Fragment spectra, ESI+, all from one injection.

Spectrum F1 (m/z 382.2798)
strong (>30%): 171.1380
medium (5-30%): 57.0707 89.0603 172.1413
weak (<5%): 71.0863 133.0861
Low-mass fragments fit 89.0603 C4H9O2+, 57.0707 C4H9+. tR 1267 s.

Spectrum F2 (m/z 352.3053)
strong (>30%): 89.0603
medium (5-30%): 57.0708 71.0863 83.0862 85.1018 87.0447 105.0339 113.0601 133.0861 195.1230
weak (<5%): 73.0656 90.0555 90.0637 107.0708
Low-mass fragments fit 113.0601 C6H9O2+, 89.0603 C4H9O2+, 87.0447 C4H7O2+, 85.1018 C6H13+, 83.0862 C6H11+, 71.0863 C5H11+, 57.0708 C4H9+. tR 1257 s.

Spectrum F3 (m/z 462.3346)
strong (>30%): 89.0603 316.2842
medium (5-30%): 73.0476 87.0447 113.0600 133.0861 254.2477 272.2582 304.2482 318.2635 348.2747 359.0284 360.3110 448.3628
Low-mass fragments fit 113.0600 C6H9O2+, 89.0603 C4H9O2+, 87.0447 C4H7O2+. tR 1263 s.

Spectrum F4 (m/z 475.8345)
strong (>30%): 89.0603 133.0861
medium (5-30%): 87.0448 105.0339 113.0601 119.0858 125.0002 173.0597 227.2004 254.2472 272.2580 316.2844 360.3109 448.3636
Low-mass fragments fit 119.0858 C9H11+, 113.0601 C6H9O2+, 89.0603 C4H9O2+, 87.0448 C4H7O2+. tR 1264 s.

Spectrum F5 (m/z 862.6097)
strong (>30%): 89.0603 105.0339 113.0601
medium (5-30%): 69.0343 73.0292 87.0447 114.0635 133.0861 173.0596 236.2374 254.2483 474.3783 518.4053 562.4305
Low-mass fragments fit 113.0601 C6H9O2+, 89.0603 C4H9O2+, 87.0447 C4H7O2+, 73.0292 C3H5O2+, 69.0343 C4H5O+. tR 1265 s.

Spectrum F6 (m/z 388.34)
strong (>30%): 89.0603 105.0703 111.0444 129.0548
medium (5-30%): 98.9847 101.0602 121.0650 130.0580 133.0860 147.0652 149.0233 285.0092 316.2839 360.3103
Low-mass fragments fit 121.0650 C8H9O+, 111.0444 C6H7O2+, 105.0703 C8H9+, 101.0602 C5H9O2+, 89.0603 C4H9O2+. tR 1262 s.

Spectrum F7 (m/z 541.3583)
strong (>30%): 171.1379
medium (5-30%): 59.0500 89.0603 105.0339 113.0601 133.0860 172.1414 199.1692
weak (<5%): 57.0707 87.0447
Low-mass fragments fit 113.0601 C6H9O2+, 89.0603 C4H9O2+, 59.0500 C3H7O+. tR 1259 s.

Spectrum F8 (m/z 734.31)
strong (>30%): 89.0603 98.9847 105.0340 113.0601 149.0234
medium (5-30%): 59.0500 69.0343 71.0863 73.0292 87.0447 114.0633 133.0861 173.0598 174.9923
Low-mass fragments fit 113.0601 C6H9O2+, 89.0603 C4H9O2+, 87.0447 C4H7O2+, 73.0292 C3H5O2+, 71.0863 C5H11+, 69.0343 C4H5O+, 59.0500 C3H7O+. tR 1267 s.

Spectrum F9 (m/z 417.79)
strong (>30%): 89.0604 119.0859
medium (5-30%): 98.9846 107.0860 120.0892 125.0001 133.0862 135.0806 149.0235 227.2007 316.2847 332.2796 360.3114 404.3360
Low-mass fragments fit 119.0859 C9H11+, 107.0860 C8H11+, 89.0604 C4H9O2+. tR 1267 s.

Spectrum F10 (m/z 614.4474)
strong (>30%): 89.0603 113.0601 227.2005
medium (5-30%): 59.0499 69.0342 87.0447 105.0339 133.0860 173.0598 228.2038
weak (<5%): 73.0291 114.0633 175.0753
Low-mass fragments fit 113.0601 C6H9O2+, 89.0603 C4H9O2+, 87.0447 C4H7O2+, 69.0342 C4H5O+, 59.0499 C3H7O+. tR 1263 s.

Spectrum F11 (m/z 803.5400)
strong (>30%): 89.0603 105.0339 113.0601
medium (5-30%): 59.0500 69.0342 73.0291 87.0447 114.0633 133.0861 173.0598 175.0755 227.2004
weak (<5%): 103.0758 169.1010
Low-mass fragments fit 113.0601 C6H9O2+, 89.0603 C4H9O2+, 87.0447 C4H7O2+, 73.0291 C3H5O2+, 69.0342 C4H5O+, 59.0500 C3H7O+. tR 1256 s.

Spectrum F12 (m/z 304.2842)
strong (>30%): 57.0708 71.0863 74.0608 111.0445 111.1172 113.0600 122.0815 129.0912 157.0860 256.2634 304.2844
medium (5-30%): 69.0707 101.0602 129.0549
Low-mass fragments fit 122.0815 C4H12NO3+, 101.0602 C5H9O2+, 74.0608 C3H8NO+, 71.0863 C5H11+, 69.0707 C5H9+, 57.0708 C4H9+. tR 1265 s.

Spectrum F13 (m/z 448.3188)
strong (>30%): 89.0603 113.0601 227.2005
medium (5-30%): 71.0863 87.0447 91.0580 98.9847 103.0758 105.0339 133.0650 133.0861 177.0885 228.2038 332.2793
Low-mass fragments fit 113.0601 C6H9O2+, 103.0758 C5H11O2+, 89.0603 C4H9O2+, 87.0447 C4H7O2+, 71.0863 C5H11+. tR 1258 s.

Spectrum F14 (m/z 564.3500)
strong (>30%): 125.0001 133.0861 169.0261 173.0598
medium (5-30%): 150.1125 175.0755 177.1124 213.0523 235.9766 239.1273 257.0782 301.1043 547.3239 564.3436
No annotation. tR 1266 s.

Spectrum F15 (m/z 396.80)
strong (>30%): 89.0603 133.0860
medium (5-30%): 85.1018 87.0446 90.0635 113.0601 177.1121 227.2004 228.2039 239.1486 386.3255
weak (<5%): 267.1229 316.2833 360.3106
Low-mass fragments fit 113.0601 C6H9O2+, 89.0603 C4H9O2+, 87.0446 C4H7O2+, 85.1018 C6H13+. tR 1261 s.

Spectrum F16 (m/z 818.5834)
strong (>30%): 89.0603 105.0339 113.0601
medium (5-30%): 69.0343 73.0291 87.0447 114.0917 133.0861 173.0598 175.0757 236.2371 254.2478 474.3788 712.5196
Low-mass fragments fit 114.0917 C6H12NO+, 113.0601 C6H9O2+, 89.0603 C4H9O2+, 87.0447 C4H7O2+, 73.0291 C3H5O2+, 69.0343 C4H5O+. tR 1266 s.

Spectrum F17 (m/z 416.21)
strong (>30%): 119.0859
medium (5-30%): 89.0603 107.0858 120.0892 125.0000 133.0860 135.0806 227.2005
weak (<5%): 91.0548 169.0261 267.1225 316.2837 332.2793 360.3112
Low-mass fragments fit 119.0859 C9H11+, 107.0858 C8H11+, 89.0603 C4H9O2+. tR 1267 s.

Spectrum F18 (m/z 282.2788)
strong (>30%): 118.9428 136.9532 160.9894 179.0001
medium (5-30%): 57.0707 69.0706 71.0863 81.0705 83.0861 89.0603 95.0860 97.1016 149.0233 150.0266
Low-mass fragments fit 97.1016 C7H13+, 95.0860 C7H11+, 83.0861 C6H11+, 81.0705 C6H9+, 71.0863 C5H11+, 69.0706 C5H9+, 57.0707 C4H9+. tR 1263 s.

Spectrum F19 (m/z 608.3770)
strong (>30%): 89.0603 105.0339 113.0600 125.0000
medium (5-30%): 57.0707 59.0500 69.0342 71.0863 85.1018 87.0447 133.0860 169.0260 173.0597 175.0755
Low-mass fragments fit 113.0600 C6H9O2+, 89.0603 C4H9O2+, 87.0447 C4H7O2+, 85.1018 C6H13+, 71.0863 C5H11+, 69.0342 C4H5O+, 59.0500 C3H7O+, 57.0707 C4H9+. tR 1257 s.

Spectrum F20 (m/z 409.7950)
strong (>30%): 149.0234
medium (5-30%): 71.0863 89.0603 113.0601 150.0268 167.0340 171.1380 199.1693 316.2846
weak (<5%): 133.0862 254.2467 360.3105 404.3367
Low-mass fragments fit 113.0601 C6H9O2+, 89.0603 C4H9O2+, 71.0863 C5H11+. tR 1262 s.

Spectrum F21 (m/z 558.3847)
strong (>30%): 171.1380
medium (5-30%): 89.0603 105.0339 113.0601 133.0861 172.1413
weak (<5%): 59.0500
Low-mass fragments fit 113.0601 C6H9O2+, 89.0603 C4H9O2+. tR 1262 s.

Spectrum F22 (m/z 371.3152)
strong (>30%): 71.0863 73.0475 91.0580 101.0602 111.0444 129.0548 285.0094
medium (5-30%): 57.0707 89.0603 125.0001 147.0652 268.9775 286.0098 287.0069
Low-mass fragments fit 111.0444 C6H7O2+, 101.0602 C5H9O2+, 89.0603 C4H9O2+, 71.0863 C5H11+, 57.0707 C4H9+. tR 1264 s.

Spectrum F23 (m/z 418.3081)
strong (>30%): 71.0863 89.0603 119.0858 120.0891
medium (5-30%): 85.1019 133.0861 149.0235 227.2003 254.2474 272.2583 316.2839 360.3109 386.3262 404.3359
Low-mass fragments fit 119.0858 C9H11+, 89.0603 C4H9O2+, 85.1019 C6H13+, 71.0863 C5H11+. tR 1265 s.

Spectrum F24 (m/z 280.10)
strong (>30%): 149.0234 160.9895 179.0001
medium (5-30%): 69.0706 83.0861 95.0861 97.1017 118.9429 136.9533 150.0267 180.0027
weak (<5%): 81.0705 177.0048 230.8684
Low-mass fragments fit 97.1017 C7H13+, 95.0861 C7H11+, 83.0861 C6H11+, 69.0706 C5H9+. tR 1262 s.

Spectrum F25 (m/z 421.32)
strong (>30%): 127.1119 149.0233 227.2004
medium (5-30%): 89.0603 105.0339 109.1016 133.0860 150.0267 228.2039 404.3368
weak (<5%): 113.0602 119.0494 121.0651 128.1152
Low-mass fragments fit 109.1016 C8H13+, 89.0603 C4H9O2+. tR 1256 s.

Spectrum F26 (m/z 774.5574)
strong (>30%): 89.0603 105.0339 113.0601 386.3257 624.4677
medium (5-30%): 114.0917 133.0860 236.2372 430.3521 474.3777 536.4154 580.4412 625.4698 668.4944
Low-mass fragments fit 114.0917 C6H12NO+, 113.0601 C6H9O2+, 89.0603 C4H9O2+. tR 1264 s.

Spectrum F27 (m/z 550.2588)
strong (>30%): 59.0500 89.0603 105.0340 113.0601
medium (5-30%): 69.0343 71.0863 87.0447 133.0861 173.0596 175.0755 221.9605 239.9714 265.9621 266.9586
Low-mass fragments fit 113.0601 C6H9O2+, 89.0603 C4H9O2+, 87.0447 C4H7O2+, 71.0863 C5H11+, 69.0343 C4H5O+, 59.0500 C3H7O+. tR 1258 s.

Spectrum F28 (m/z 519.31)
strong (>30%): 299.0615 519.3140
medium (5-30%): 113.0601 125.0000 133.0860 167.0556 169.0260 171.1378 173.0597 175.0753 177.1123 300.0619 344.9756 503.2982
Low-mass fragments fit 113.0601 C6H9O2+. tR 1265 s.

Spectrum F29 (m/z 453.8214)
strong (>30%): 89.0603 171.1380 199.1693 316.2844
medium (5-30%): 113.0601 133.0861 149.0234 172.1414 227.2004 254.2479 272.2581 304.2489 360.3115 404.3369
Low-mass fragments fit 113.0601 C6H9O2+, 89.0603 C4H9O2+. tR 1260 s.

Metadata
Organism or sample type: Theonella swinhoei
Mass spectrometer: Q Exactive
Preparation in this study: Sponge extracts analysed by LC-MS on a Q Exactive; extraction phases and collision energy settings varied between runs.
Study: Theonella swinhoei (white chemotype)
MassIVE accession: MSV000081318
